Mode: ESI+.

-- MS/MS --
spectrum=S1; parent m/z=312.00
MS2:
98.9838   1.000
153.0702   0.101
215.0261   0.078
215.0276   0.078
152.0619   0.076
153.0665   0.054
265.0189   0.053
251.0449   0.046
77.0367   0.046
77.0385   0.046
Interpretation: No formula scored well. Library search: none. Eluted at 16 s.

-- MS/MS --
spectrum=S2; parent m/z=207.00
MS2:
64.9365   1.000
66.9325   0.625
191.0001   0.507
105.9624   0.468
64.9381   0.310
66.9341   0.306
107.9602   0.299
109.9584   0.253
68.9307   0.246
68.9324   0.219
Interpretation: Likely inorganic or metal-containing ion. Estimated probability 0.80. Eluted at 75 s.

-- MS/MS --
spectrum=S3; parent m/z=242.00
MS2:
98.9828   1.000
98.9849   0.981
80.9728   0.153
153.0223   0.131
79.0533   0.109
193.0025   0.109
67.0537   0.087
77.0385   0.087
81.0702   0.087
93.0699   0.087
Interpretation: No formula scored well. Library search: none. Eluted at 900 s.

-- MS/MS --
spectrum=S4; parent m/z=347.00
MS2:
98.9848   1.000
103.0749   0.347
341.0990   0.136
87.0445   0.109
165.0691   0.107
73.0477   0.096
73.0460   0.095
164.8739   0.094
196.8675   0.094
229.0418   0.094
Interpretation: Fragments with one fitting formula: 87.0445 C4H7O2+. No formula scored well. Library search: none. Eluted at 901 s.

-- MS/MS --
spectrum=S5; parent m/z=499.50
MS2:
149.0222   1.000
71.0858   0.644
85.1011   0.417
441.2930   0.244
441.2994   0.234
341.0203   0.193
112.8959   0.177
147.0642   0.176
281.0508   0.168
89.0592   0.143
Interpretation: Fragments with one fitting formula: 85.1011 C6H13+, 71.0858 C5H11+. No formula scored well. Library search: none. Eluted at 902 s.

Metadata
Run details: run type: blank; method: pre-defined method, reversed-phase LC-HRMS
Repository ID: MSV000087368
